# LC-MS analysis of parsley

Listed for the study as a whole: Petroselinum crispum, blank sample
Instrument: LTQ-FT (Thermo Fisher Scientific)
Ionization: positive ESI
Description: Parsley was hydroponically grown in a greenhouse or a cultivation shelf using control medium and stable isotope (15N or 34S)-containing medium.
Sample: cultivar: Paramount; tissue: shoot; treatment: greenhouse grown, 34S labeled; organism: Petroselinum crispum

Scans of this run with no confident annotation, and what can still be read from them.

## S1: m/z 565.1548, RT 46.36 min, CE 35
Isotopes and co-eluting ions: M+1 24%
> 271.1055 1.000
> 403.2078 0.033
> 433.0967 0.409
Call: Composition C26H29O14+; not identified further. This scan alone may not settle the call. Much of the strong signal is not assigned to this ion.

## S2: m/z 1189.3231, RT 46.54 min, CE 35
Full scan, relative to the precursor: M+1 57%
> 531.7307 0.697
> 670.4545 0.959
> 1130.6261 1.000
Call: Ion formula probably C54H61O30+. Much of the strong signal is not assigned to this ion.

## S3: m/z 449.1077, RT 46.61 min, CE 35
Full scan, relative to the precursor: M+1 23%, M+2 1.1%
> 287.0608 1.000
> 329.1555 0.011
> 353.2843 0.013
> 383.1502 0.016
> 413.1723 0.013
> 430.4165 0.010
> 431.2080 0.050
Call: Composition C21H21O11+; not identified further.

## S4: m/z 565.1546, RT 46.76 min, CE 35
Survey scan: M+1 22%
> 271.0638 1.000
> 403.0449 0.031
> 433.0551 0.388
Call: Ion formula probably C26H29O14+. This scan alone may not settle the call.

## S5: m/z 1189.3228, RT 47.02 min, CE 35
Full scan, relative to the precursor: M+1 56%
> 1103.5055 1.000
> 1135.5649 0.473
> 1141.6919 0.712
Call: Ion formula probably C54H61O30+. Much of the strong signal is not assigned to this ion.

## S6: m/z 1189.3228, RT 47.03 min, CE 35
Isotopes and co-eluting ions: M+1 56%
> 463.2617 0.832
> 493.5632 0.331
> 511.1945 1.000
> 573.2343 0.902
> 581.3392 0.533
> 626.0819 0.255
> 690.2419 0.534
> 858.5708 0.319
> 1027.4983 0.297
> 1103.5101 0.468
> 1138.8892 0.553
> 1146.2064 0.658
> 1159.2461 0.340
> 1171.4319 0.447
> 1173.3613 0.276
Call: Ion formula probably C54H61O30+. Much of the strong signal is not assigned to this ion.

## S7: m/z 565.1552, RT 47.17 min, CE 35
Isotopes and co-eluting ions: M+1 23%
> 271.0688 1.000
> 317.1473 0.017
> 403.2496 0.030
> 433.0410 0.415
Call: Composition C26H29O14+; not identified further. This scan alone may not settle the call. Much of the strong signal is not assigned to this ion.

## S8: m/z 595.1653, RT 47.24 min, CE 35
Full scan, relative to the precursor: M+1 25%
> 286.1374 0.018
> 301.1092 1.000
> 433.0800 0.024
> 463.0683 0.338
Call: Ion formula probably C27H31O15+. This scan alone may not settle the call.

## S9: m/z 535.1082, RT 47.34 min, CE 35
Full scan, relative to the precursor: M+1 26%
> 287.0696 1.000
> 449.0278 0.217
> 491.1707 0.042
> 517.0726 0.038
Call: Ion formula probably C24H23O14+.
Peak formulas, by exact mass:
287.0696 C19H11O3+

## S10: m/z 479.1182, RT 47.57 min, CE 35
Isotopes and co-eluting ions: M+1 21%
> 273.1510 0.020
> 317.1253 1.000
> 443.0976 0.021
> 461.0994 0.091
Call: Ion formula probably C22H23O12+. This scan alone may not settle the call.

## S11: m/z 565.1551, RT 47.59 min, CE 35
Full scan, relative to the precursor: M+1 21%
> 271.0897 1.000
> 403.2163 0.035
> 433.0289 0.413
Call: Ion formula probably C26H29O14+. This scan alone may not settle the call. Much of the strong signal is not assigned to this ion.

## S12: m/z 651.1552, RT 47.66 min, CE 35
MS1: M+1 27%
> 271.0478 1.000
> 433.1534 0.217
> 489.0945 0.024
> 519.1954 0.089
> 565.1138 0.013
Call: Ion formula probably C29H31O17+. This scan alone may not settle the call. Much of the strong signal is not assigned to this ion.

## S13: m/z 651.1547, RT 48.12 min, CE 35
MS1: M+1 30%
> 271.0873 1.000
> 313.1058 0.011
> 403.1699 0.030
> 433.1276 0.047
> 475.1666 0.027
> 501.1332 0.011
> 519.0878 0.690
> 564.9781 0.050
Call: Composition C29H31O17+; not identified further. This scan alone may not settle the call. Much of the strong signal is not assigned to this ion.

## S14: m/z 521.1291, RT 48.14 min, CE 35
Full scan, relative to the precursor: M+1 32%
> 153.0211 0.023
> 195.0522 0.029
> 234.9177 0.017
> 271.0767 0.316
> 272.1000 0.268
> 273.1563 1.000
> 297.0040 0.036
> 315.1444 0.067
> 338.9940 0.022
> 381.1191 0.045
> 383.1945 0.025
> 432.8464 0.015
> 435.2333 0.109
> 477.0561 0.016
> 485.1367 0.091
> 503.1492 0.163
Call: Ranked ion formulas (unconfirmed): C16H31N2O13P2+ (score 0.16, explains 67%). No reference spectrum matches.

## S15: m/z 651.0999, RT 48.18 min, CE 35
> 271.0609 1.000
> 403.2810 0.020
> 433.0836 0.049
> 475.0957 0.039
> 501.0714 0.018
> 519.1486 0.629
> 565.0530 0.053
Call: Ranked ion formulas (unconfirmed): C28H29O14P2+ (score 0.31, explains 95%). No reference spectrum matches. The spectrum may be mixed.

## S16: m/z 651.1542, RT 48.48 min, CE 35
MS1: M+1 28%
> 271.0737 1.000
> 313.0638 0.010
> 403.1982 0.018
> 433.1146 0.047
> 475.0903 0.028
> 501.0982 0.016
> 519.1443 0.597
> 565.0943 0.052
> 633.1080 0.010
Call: Ranked ion formulas (unconfirmed): C23H32N4O16P+ (score 0.16, explains 96%). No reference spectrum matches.

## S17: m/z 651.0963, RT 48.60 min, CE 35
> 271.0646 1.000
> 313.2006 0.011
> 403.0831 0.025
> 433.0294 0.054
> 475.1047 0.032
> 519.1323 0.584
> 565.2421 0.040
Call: No confident formula. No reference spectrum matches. The spectrum may be mixed.

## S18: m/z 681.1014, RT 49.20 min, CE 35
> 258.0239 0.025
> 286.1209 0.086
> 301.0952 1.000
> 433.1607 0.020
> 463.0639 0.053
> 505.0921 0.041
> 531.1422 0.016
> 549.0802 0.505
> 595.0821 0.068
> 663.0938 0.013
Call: Ranked ion formulas (unconfirmed): C20H30N2O22P+ (score 0.14, explains 100%). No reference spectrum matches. The spectrum may be mixed.

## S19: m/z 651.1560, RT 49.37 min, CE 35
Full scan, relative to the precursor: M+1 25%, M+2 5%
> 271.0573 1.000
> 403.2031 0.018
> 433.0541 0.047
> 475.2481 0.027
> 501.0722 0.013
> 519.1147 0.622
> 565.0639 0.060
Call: Ion formula probably C29H31O17+. Much of the strong signal is not assigned to this ion.

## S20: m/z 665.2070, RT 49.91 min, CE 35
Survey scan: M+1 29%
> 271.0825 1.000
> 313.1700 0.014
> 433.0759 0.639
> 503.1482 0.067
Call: Ion formula probably C31H37O16+.
Peak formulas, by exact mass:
433.0759 C20H17O11+
271.0825 C12H15O7+

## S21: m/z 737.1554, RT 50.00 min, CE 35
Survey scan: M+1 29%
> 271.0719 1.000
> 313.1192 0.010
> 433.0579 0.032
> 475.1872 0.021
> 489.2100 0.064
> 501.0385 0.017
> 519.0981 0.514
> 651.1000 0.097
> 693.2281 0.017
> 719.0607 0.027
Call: Ranked ion formulas (unconfirmed): C35H39BrNaO11+ (score 0.09, explains 91%). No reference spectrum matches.

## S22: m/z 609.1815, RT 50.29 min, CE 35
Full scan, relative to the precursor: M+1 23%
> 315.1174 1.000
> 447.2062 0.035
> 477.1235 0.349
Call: Ion formula probably C28H33O15+.
Peak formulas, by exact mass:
477.1235 C19H25O14+ (C9H8O lost)
315.1174 C25H15+
